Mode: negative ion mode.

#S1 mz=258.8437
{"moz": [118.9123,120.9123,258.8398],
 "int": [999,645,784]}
Reads as inorganic or metal-containing ion. This scan alone may not settle the call. (p = 0.78). RT = 0.9 min

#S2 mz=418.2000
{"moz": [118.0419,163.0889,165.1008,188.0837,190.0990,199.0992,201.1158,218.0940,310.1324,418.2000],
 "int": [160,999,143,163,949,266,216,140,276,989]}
Ion C22H24N7O2-, likely [M-H]- of C22H25N7O2; structure open. (p = 0.74). RT = 5.4 min.
Peaks: 118.0419 C6H4N3- | 188.0837 C10H10N3O- | 190.0990 C10H12N3O- | 199.0992 C11H11N4- | 201.1158 C13H15NO-• | 218.0940 C11H12N3O2- | 310.1324 C16H16N5O2- | 418.2000 precursor

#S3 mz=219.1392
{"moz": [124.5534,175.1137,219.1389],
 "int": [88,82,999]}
The ion is C14H19O2-. This scan alone may not settle the call. RT = 5.7 min

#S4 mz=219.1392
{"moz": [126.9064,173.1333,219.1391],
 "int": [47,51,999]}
The ion is C14H19O2-. This scan alone may not settle the call. (p = 0.98). RT = 5.8 min.
Peaks: 173.1333 C13H17- loss of CH2O2 | 219.1391 precursor

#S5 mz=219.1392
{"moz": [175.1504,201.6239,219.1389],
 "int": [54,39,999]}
The ion is C14H19O2-. This scan alone may not settle the call. RT = 5.8 min

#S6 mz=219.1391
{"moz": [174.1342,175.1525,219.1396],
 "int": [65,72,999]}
The ion is C14H19O2-. This scan alone may not settle the call. RT = 5.8 min

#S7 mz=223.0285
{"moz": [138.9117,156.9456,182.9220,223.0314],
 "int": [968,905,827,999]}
Reads as inorganic or metal-containing ion. (p = 0.80). RT = 6.3 min

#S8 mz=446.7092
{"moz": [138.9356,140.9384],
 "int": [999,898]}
Reads as inorganic or metal-containing ion. This scan alone may not settle the call. (p = 0.78). RT = 6.5 min

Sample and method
Source: Asparagopsis taxiformis
Acquired on: Bruker timsTOF
Sample: time: Spring; sampling year: 2022; material: gametophyte thalli; temp: 18; month: 4
Data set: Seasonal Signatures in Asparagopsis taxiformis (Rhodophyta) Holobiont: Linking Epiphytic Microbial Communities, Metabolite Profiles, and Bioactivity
